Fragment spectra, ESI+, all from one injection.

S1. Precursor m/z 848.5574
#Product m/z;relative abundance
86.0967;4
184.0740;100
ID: Likely the lipid PC 38:4 (C46H84NO8P, [M+K]+). This ion alone may not settle the call. The spectrum may be mixed. Retention time: 14.2 min. CE 27.5.
Peak assignments: 86.0967: C5H12N+

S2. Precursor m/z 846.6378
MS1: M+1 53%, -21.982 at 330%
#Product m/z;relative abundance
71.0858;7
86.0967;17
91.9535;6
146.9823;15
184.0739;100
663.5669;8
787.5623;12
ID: Ion C50H89NO7P+, likely [M+H]+ of C50H88NO7P; structure open. Class: Glycerophospholipids. This scan alone may not settle the call. Retention time: 14.1 min. CE 27.5.
Peak assignments: 787.5623: C47H80O7P+ (loss of C3H9N); 184.0739: C5H15NO4P+; 86.0967: C5H12N+; 71.0858: C5H11+

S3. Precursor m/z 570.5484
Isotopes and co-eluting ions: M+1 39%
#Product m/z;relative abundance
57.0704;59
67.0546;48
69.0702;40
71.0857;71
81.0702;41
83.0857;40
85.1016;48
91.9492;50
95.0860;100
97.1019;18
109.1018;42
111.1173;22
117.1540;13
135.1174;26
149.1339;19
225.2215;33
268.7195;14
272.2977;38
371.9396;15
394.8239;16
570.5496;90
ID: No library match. Tentative formulas, best first: C35H72NO4+ 0.45. Fragments with one fitting formula: 149.1339 C11H17+, 135.1174 C10H15+, 111.1173 C8H15+, 109.1018 C8H13+, 97.1019 C7H13+, 95.0860 C7H11+, 85.1016 C6H13+, 83.0857 C6H11+, 81.0702 C6H9+, 71.0857 C5H11+, 69.0702 C5H9+, 67.0546 C5H7+, 57.0704 C4H9+. Retention time: 14.1 min. CE 27.5.

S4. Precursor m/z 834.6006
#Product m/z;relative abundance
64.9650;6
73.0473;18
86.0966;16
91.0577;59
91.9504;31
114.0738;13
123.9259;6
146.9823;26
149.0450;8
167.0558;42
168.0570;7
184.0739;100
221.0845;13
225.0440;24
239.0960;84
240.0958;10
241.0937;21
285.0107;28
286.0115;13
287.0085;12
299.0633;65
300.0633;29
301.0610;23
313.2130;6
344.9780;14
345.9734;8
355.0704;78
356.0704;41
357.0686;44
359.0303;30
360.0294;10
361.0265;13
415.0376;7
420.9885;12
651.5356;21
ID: Best ion formula, uncertain: C48H85NO8P+. The spectrum may be mixed. Retention time: 14.2 min. CE 27.5.

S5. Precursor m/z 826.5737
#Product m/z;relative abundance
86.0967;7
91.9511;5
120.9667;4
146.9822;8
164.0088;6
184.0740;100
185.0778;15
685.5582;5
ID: Likely the lipid PC 36:1 (C44H86NO8P, [M+K]+). This ion alone may not settle the call. The spectrum may be mixed. Retention time: 14.2 min. CE 27.5.
Peak assignments: 685.5582: C42H78KO4+; 86.0967: C5H12N+

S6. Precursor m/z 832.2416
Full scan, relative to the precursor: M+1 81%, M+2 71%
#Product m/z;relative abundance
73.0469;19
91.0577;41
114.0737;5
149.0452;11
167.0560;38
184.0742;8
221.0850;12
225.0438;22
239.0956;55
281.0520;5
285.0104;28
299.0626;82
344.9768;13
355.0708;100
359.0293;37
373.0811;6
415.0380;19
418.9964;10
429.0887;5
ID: Reads as siloxane background ion. Retention time: 14.3 min. CE 27.5.

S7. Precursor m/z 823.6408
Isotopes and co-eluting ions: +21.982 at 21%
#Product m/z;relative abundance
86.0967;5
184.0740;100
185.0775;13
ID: Lipid PC O-40:5 (C48H88NO7P, [M+H]+); chains and positions are not fixed. What was isolated is the M+1 isotope of that ion. Retention time: 14.3 min. CE 27.5.

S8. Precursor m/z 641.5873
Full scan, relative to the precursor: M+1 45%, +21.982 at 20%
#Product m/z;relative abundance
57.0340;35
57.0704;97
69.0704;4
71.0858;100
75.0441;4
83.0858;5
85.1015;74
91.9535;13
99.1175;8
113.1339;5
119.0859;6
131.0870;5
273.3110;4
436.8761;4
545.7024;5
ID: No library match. Tentative formulas, best first: C43H77O3+ 0.90. If right, neutral C43H76O3, [M+H]+. If C43H77O3+: fragments: 131.0870 C10H11+, 119.0859 C9H11+, 113.1339 C8H17+, 99.1175 C7H15+, 85.1015 C6H13+, 83.0858 C6H11+, 75.0441 C3H7O2+, 71.0858 C5H11+, 69.0704 C5H9+, 57.0704 C4H9+, 57.0340 C3H5O+. Retention time: 14.3 min. CE 27.5.

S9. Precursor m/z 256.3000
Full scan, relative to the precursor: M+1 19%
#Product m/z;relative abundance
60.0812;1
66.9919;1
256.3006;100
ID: [M]+ of C17H38N; a weak lead is Trimethyltetradecylammonium, CCCCCCCCCCCCCC[N+](C)(C)C or something close to it. Class: Organonitrogen compounds. This scan alone may not settle the call. Retention time: 14.1 min. CE 27.5.
Peak assignments: 256.3006: precursor; 60.0812: C3H10N+
Candidates for C17H38N [M]+, with the chance of each: Trimethyltetradecylammonium, CCCCCCCCCCCCCC[N+](C)(C)C (0.53); other (0.47)

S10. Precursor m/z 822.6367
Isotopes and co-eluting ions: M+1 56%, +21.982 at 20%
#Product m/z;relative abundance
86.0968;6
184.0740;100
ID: Likely the lipid PC O-40:5 (C48H88NO7P, [M+H]+). Retention time: 14.3 min. CE 27.5.
Peak assignments: 184.0740: C5H15NO4P+; 86.0968: C5H12N+

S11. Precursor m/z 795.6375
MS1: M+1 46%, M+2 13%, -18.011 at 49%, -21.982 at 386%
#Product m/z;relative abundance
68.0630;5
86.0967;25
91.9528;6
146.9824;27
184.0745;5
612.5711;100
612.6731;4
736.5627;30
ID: Likely the lipid SM 39:1;O2 (C44H89N2O6P, [M+Na]+). Retention time: 14.1 min. CE 27.5.
Peak assignments: 736.5627: C41H80NNaO6P+ (loss of C3H9N); 146.9824: C2H5NaO4P+; 86.0967: C5H12N+

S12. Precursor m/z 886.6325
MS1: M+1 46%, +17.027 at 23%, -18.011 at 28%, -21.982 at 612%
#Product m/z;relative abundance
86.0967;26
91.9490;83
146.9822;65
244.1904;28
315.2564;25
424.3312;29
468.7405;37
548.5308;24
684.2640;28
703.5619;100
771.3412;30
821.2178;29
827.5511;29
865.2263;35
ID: Ion C50H90NNaO8P+, likely [M+Na]+ of C50H90NO8P; structure open. Class: Glycerophospholipids. This scan alone may not settle the call. Retention time: 14.2 min. CE 27.5.
Peak assignments: 244.1904: C13H26NO3+; 146.9822: C2H5NaO4P+; 86.0967: C5H12N+

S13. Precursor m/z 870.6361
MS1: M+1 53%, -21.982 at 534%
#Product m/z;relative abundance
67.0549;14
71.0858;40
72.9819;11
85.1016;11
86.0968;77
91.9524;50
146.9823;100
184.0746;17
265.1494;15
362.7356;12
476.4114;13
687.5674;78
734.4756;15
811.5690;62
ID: Likely the lipid PC O-42:6 (C50H90NO7P, [M+Na]+). This ion alone may not settle the call. Retention time: 14.2 min. CE 27.5.
Peak assignments: 811.5690: C47H81NaO7P+ (loss of C3H9N); 146.9823: C2H5NaO4P+; 86.0968: C5H12N+; 85.1016: C6H13+; 71.0858: C5H11+; 67.0549: C5H7+

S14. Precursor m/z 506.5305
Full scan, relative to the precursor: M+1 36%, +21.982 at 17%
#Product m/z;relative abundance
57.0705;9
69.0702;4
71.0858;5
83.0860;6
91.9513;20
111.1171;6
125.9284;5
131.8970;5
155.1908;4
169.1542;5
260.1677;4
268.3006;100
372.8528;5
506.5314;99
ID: [M+H]+ of C34H67NO; a weak lead is N-[(Z)-octadec-9-enyl]hexadecanamide, CCCCCCCCC=CCCCCCCCCNC(=O)CCCCCCCCCCCCCCC or something close to it. Retention time: 14.2 min. CE 27.5.
Peak assignments: 506.5314: precursor; 268.3006: C18H38N+; 111.1171: C8H15+; 83.0860: C6H11+; 71.0858: C5H11+; 69.0702: C5H9+; 57.0705: C4H9+
Candidates for C34H67NO [M+H]+, with the chance of each: N-[(Z)-octadec-9-enyl]hexadecanamide, CCCCCCCCC=CCCCCCCCCNC(=O)CCCCCCCCCCCCCCC (0.54); other (0.46)

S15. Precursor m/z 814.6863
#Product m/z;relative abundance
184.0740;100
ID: Lipid SM 42:2;O2 (C47H93N2O6P, [M+H]+); chains and positions are not fixed. What was isolated is the M+1 isotope of that ion. The spectrum may be mixed. Retention time: 14.1 min. CE 27.5.

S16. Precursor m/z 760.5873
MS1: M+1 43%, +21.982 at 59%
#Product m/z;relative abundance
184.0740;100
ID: Best ion formula, uncertain: C42H83NO8P+. Class: Glycerophospholipids. Retention time: 14.2 min. CE 27.5.
Peak assignments: 184.0740: C5H15NO4P+

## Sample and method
Instrument: Thermo Q Exactive Orbitrap
Run type: pooled QC
This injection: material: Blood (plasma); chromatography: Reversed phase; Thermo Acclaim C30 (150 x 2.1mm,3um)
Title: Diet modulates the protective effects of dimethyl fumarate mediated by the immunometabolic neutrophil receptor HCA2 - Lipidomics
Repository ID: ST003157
